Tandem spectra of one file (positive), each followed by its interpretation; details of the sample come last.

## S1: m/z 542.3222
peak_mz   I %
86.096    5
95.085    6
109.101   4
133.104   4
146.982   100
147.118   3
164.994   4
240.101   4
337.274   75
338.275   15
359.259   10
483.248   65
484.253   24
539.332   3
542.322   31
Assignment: Precursor loses C3H9N to 483.248. Likely formula C26H50NO7P ([M+Na]+, ion C26H50NNaO7P+). Likely class: Glycerophospholipids. RT 6.7 min.

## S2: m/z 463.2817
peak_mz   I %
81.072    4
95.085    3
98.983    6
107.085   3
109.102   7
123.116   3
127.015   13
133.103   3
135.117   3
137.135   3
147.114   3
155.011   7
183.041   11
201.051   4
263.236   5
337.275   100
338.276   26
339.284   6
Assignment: Tentatively CCCCCC=CCC=CCCCCCCCC(=O)OCC(O)COP(=O)(O)OCC or a related isomer (C23H43O7P, [M+H]+). Likely class: Glycerophospholipids. RT 7.4 min.
Possible structures for C23H43O7P [M+H]+ (probability): CCCCCC=CCC=CCCCCCCCC(=O)OCC(O)COP(=O)(O)OCC (0.41) | CCCCCC=CCC=CCCCCCCCC(=O)OC(CO)COP(=O)(O)OCC (in silico) (0.05) | none of these (0.54)

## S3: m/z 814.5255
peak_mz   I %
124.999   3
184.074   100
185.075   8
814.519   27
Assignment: Ion formula probably C43H77NO11P+. Likely class: Glycerophospholipids. RT 8.1 min.

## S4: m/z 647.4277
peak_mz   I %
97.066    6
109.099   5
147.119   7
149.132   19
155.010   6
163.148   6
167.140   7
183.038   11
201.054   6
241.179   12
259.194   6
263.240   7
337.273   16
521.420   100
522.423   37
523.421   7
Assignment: Likely formula C34H63O9P ([M+H]+, ion C34H64O9P+). RT 8.9 min.
Possible structures for C34H63O9P [M+H]+ (probability): CCCCCC=CCC=CCCCCCCCC(=O)OC(COC(=O)CCCCCCCCCCO)COP(=O)(O)OCC (in silico) (0.11) | CCCCCC=CCC=CCCCCCCCC(=O)OCC(COP(=O)(O)OCC)OC(=O)CCCCCCCCCCO (in silico) (0.05) | none of these (0.84)

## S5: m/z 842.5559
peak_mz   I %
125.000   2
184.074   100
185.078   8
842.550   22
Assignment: Ion formula probably C45H81NO11P+. RT 9.0 min.

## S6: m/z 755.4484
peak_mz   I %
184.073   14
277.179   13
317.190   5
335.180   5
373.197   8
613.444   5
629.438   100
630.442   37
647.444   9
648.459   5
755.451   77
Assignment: Tentative formulas, best first: C38H69NaO11P+ 0.16. RT 9.7 min.

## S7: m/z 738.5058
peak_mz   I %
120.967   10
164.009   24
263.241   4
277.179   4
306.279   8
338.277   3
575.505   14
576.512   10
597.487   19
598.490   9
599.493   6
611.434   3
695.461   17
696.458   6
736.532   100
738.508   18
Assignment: Precursor loses C2H8NO4P to 597.487. Ion formula probably C39H74NNaO8P+. RT 9.9 min.

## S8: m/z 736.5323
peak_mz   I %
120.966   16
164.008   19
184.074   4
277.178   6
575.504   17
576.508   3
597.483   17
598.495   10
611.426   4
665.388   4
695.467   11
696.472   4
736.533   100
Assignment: Ion formula probably C42H75NO7P+. A better scan would help confirm this. RT 9.9 min.

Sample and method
Source given for the study: food metagenome
MS platform: maXis
Method: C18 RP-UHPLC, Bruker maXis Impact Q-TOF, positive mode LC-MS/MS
Material: food and beverage
Extract: ethanol
Title: Global Foodomics dataset 3500
Repository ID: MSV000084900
